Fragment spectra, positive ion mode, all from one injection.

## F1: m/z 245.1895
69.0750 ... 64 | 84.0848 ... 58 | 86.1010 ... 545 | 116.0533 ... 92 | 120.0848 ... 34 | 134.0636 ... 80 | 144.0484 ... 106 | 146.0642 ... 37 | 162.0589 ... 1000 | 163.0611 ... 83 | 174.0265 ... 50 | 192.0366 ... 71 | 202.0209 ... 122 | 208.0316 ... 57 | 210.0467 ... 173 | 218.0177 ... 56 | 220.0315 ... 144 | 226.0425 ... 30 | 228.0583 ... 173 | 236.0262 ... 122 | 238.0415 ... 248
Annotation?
Best ion formula, uncertain: C12H25N2O3+. A better scan would help confirm this. Much of the strong signal is not assigned to this ion. Retention 168 s.

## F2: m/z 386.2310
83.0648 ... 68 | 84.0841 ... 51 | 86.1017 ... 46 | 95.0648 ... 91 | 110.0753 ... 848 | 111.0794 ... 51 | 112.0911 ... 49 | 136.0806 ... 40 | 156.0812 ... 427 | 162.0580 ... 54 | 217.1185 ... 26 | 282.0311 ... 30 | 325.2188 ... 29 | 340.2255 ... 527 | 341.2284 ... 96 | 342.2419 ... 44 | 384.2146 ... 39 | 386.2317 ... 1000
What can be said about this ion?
Best ion formula, uncertain: C18H32N3O6+. A better scan would help confirm this. Retention 170 s.

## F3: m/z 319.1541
86.1014 ... 31 | 132.0479 ... 67 | 140.0862 ... 31 | 150.0587 ... 76 | 151.0656 ... 42 | 151.1271 ... 116 | 187.0921 ... 32 | 230.0946 ... 45 = C12H12N3O2+ (C2H7N3O lost) | 231.0797 ... 273 = C12H11N2O3+ (C2H8N4 lost) | 232.0832 ... 34 | 233.1432 ... 74 = C12H17N4O+ (C2H2N2O2 lost) | 235.1857 ... 47 | 257.1060 ... 31 | 259.1223 ... 325 = C13H15N4O2+ (CH4N2O lost) | 260.1238 ... 52 | 276.2128 ... 35 | 277.1331 ... 1000 = C13H17N4O3+ (CH2N2 lost) | 278.1360 ... 120 | 278.2260 ... 103 | 280.2038 ... 34 | 284.1171 ... 151 = C14H14N5O2+ (H2O + NH3 lost) | 302.1275 ... 342 = C14H16N5O3+ (NH3 lost) | 303.1292 ... 42 | 319.1502 ... 109 = precursor
Which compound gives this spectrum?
Best ion formula, uncertain: C14H19N6O3+. A better scan would help confirm this. Retention 172 s.

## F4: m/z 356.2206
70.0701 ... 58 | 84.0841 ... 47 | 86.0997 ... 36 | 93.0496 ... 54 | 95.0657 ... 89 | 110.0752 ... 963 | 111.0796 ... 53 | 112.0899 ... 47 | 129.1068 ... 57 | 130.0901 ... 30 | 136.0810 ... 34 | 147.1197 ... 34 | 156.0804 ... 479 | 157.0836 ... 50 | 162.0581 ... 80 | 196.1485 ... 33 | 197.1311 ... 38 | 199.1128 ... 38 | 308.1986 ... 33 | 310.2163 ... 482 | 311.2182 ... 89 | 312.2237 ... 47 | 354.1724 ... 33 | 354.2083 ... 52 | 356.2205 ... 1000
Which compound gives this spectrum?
Ion formula C17H30N3O5+; adduct and structure open. A better scan would help confirm this. Retention 173 s.

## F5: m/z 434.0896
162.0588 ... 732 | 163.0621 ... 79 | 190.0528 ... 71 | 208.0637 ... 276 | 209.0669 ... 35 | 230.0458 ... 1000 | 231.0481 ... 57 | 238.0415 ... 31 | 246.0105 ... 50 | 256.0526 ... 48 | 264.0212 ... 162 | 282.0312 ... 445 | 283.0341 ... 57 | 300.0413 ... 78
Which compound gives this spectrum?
Formula candidates: C15H20N3O10S+ (100% of fragment height). Retention 162 s.

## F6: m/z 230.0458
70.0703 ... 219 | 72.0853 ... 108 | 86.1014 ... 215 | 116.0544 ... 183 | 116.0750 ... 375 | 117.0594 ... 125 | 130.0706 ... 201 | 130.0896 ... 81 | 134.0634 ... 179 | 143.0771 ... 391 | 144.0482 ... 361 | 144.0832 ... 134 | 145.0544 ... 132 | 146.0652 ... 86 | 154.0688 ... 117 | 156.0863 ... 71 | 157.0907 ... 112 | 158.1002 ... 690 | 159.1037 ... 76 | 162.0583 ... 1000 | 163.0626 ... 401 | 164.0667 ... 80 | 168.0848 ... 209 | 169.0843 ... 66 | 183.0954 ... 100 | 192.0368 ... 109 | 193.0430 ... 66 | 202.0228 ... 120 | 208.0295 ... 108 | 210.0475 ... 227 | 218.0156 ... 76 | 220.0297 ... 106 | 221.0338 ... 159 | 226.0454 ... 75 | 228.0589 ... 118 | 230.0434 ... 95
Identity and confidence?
Best ion formula, uncertain: C7H13NNaO4S+. This ion alone may not settle the call. Much of the strong signal is not assigned to this ion. Retention 163 s.

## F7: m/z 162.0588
79.0595 ... 34 | 89.0427 ... 436 = C4H9S+ (C2H3NO2 lost) | 91.0587 ... 33 | 105.0492 ... 35 | 106.0695 ... 72 = C4H12NS+ (C2O2 lost) | 107.0533 ... 144 = C4H11OS+ (C2HNO lost) | 116.0533 ... 1000 = C5H10NS+ (CH2O2 lost) | 117.0586 ... 115 | 133.0562 ... 77 | 134.0639 ... 379 = C5H12NOS+ (CO lost) | 144.0490 ... 621 = C6H10NOS+ (H2O lost) | 145.0540 ... 74 | 162.0589 ... 476 = precursor
Best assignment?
Best ion formula, uncertain: C6H12NO2S+. A better scan would help confirm this. Retention 163 s.

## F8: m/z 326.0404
162.0588 ... 526 | 185.1328 ... 52 | 188.0202 ... 52 | 208.0630 ... 90 = C11H6N5+ | 210.0489 ... 61 | 213.1277 ... 85 | 220.0327 ... 114 | 232.0323 ... 261 | 233.0397 ... 949 | 234.0430 ... 184 | 238.0420 ... 63 | 246.0473 ... 690 | 247.0506 ... 64 | 252.0043 ... 83 | 252.0481 ... 73 | 256.0538 ... 105 = C8H10N5O3S+ (C3H2S lost) | 260.0268 ... 286 | 261.0336 ... 731 | 262.0399 ... 139 | 263.0052 ... 55 = C10H7N4OS2+ (CH5NO2 lost) | 264.0055 ... 323 | 265.0120 ... 253 | 276.0056 ... 53 | 279.0269 ... 201 | 279.9990 ... 1000 | 281.0019 ... 129 | 281.9979 ... 98 | 282.0308 ... 221 | 295.0219 ... 453 | 296.0292 ... 92 = C10H10N5O2S2+ (CH2O lost) | 300.0142 ... 77 | 300.0396 ... 64 | 308.0301 ... 475 = C11H10N5O2S2+ (H2O lost) | 309.0309 ... 89 | 310.0275 ... 61 | 326.0404 ... 375 = precursor
Annotation?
Ion formula C11H12N5O3S2+; adduct and structure open. Retention 165 s.

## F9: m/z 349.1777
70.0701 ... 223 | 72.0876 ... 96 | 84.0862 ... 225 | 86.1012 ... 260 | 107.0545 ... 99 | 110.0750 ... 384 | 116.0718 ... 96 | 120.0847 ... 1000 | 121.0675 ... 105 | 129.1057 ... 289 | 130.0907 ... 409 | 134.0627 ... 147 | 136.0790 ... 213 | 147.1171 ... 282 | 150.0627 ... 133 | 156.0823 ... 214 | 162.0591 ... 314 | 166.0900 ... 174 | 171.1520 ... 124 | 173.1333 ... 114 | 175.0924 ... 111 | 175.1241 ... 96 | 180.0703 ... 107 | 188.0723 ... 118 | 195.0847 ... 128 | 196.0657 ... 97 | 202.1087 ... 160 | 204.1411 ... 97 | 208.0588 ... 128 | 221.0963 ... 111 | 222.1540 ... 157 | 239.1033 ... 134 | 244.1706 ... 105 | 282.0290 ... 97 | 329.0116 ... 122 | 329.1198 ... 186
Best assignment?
Best ion formula, uncertain: C18H25N2O5+. Much of the strong signal is not assigned to this ion. Retention 172 s.

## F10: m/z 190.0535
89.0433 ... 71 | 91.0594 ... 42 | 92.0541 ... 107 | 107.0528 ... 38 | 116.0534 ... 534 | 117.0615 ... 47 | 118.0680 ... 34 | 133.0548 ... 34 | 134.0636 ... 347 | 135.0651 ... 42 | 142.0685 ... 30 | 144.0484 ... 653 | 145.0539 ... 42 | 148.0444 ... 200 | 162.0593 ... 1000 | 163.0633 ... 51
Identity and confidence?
Likely metal adduct ion. Retention 164 s.

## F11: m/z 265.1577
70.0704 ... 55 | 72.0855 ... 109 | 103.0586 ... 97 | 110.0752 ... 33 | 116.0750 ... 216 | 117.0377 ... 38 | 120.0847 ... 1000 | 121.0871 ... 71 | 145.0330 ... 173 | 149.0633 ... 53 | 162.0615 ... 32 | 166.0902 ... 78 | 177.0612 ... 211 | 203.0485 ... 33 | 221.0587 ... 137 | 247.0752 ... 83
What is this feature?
C14H21N2O3+; most likely C14H20N2O3 as [M+H]+. No structure assigned. Much of the strong signal is not assigned to this ion. Retention 171 s.

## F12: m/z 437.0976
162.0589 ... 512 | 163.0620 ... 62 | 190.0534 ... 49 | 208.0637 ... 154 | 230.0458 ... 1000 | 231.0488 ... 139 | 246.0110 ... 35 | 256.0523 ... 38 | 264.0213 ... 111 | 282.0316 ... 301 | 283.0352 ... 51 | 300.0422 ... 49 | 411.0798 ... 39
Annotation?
Best ion formula, uncertain: C20H18N2NaO8+. Retention 164 s.

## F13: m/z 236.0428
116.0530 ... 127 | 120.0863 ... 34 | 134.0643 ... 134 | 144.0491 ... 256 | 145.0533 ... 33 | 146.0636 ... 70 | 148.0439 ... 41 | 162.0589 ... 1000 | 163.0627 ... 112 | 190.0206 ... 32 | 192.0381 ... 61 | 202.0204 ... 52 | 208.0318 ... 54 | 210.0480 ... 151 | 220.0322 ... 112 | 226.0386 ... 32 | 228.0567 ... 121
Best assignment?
Formula candidates: C8H14NO3S2+ (51% of fragment height). Retention 165 s.

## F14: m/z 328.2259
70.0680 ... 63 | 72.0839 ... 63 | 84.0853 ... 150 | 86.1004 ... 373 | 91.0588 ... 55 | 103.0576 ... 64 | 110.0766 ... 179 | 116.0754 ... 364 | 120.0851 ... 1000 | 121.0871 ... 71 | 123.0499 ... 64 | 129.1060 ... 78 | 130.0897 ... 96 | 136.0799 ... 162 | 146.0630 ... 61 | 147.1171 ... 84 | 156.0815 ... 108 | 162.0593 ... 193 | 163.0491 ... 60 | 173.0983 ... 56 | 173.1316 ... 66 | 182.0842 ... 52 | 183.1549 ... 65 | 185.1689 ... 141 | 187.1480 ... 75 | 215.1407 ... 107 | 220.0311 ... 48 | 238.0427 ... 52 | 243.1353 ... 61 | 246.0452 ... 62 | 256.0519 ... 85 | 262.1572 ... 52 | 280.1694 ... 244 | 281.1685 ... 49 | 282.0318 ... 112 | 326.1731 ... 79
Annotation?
Best ion formula, uncertain: C16H30N3O4+. Much of the strong signal is not assigned to this ion. Retention 176 s.

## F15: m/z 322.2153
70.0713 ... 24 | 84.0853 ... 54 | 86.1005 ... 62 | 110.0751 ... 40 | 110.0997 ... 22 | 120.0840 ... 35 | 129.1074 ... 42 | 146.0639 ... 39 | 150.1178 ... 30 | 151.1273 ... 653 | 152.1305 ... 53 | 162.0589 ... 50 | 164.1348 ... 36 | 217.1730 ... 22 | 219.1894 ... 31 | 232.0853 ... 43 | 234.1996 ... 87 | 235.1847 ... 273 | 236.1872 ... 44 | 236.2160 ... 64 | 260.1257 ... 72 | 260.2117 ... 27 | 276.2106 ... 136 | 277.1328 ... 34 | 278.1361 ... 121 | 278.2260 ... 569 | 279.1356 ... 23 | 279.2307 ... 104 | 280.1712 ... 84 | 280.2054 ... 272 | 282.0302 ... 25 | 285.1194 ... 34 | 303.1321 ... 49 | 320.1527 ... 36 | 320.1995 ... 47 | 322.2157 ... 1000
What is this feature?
Losses from the precursor: C2H2O to 280.2054, CO2 to 278.2260, CH2O2 to 276.2106. Retention 171 s.

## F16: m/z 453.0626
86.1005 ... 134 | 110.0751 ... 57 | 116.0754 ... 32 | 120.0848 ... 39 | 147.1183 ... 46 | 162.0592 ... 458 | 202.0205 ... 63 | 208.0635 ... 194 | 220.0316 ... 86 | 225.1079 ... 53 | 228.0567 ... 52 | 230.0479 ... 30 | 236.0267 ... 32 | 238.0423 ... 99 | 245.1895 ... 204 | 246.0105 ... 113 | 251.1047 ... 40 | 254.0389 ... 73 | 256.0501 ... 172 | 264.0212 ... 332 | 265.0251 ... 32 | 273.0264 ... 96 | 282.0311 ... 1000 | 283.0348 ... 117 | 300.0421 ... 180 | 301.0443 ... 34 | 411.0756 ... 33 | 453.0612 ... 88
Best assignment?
Formula candidates: C18H17N2O10S+ (86% of fragment height). Retention 167 s.

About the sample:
Species: Mus musculus
MS platform: impact
Preparation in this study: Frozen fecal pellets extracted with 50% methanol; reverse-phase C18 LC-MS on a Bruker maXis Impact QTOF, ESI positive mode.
Treatment: Trypanosoma cruzi infection (CL+Luc)
Health: Chagas disease (infected)
Extract: 50% methanol
Latitude and longitude as deposited: 32.84 N, 117.26 W
Infection phase: post
Time: day 28 post-infection
Material: feces
Method: LC-MS C18 positive ESI, maXis Impact
